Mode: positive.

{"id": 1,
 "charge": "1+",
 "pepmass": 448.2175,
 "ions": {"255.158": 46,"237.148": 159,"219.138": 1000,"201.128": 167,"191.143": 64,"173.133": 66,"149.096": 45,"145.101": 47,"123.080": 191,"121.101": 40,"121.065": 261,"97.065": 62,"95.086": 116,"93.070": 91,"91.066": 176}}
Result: Likely formula C20H30O10 ([M+NH4]+, ion C20H34NO10+). Retention 5.2 min.
Peaks:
m/z 255.158 C14H23O4+
m/z 237.148 C14H21O3+
m/z 219.138 C14H19O2+
m/z 201.128 C14H17O+
m/z 191.143 C13H19O+
m/z 173.133 C13H17+
m/z 149.096 C10H13O+
m/z 145.101 C11H13+
m/z 123.080 C8H11O+
m/z 121.101 C9H13+
m/z 121.065 C8H9O+
m/z 97.065 C6H9O+
m/z 95.086 C7H11+
m/z 93.070 C7H9+

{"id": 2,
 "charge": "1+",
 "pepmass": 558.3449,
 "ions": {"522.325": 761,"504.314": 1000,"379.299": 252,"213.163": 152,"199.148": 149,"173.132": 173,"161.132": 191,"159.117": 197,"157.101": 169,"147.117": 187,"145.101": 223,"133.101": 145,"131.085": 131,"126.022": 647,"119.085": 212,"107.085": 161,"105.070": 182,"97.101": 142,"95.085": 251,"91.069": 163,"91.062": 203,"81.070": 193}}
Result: Tentatively CC(CCCC(C)C1CCC2C3C(O)CC4CC(O)CCC4(C)C3CC(O)C12C)C(=O)NCCS(=O)(=O)O or a related isomer (C29H51NO7S, [M+H]+). Class: Steroids and steroid derivatives. Retention 6.0 min.
Chance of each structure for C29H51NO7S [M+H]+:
CC(CCCC(C)C1CCC2C3C(O)CC4CC(O)CCC4(C)C3CC(O)C12C)C(=O)NCCS(=O)(=O)O: 0.06
CC(CCCC(C)C1CCC2C3C(O)CC4CC(O)CC(O)C4(C)C3CCC12C)C(=O)NCCS(=O)(=O)O: 0.06
something else: 0.88
Peaks:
m/z 522.325 C29H48NO5S+ (loss of 2 H2O)
m/z 504.314 C29H46NO4S+ (loss of 3 H2O)
m/z 379.299 C27H39O+
m/z 213.163 C16H21+
m/z 199.148 C15H19+
m/z 173.132 C13H17+
m/z 161.132 C12H17+
m/z 159.117 C12H15+
m/z 157.101 C12H13+
m/z 147.117 C11H15+
m/z 145.101 C11H13+
m/z 133.101 C10H13+
m/z 131.085 C10H11+
m/z 126.022 C2H8NO3S+
m/z 119.085 C9H11+
m/z 107.085 C8H11+
m/z 105.070 C8H9+
m/z 97.101 C7H13+
m/z 95.085 C7H11+
m/z 81.070 C6H9+

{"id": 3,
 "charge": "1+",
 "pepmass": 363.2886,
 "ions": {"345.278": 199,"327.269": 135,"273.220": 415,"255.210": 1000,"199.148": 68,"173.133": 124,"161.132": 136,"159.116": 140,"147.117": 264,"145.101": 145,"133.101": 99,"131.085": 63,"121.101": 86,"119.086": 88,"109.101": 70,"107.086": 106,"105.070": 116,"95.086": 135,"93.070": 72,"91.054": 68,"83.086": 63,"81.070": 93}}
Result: Ion formula probably C23H39O3+. Class: Steroids and steroid derivatives. Retention 7.0 min.
Peaks:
m/z 345.278 C23H37O2+ (loss of H2O)
m/z 327.269 C23H35O+ (loss of 2 H2O)
m/z 273.220 C19H29O+ (loss of C4H10O2)
m/z 199.148 C15H19+
m/z 173.133 C13H17+
m/z 161.132 C12H17+
m/z 159.116 C12H15+
m/z 147.117 C11H15+
m/z 145.101 C11H13+
m/z 133.101 C10H13+
m/z 131.085 C10H11+
m/z 121.101 C9H13+
m/z 119.086 C9H11+
m/z 109.101 C8H13+
m/z 107.086 C8H11+
m/z 105.070 C8H9+
m/z 95.086 C7H11+
m/z 93.070 C7H9+
m/z 91.054 C7H7+
m/z 83.086 C6H11+
m/z 81.070 C6H9+

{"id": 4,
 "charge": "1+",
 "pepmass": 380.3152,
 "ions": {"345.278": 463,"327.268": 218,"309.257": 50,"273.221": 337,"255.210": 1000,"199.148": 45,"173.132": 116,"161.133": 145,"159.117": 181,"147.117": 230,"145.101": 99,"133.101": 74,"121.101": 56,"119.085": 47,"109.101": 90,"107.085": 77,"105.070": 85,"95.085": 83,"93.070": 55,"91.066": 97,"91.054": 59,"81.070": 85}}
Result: Likely formula C23H38O3 ([M+NH4]+, ion C23H42NO3+). Class: Steroids and steroid derivatives. Retention 7.0 min.
Peaks:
m/z 345.278 C23H37O2+ (loss of H2O + NH3)
m/z 327.268 C23H35O+ (loss of 2 H2O + NH3)
m/z 309.257 C23H33+ (loss of H9NO3)
m/z 199.148 C15H19+
m/z 173.132 C13H17+
m/z 161.133 C12H17+
m/z 159.117 C12H15+
m/z 147.117 C11H15+
m/z 145.101 C11H13+
m/z 133.101 C10H13+
m/z 121.101 C9H13+
m/z 119.085 C9H11+
m/z 109.101 C8H13+
m/z 107.085 C8H11+
m/z 105.070 C8H9+
m/z 95.085 C7H11+
m/z 93.070 C7H9+
m/z 91.054 C7H7+
m/z 81.070 C6H9+

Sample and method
Sample origin: Mus musculus
Acquired on: Q Exactive
Genotype: Baat knockout
Extract: 70% methanol
Material: gallbladder
Dataset: BAAT knockout mouse metabolome
MassIVE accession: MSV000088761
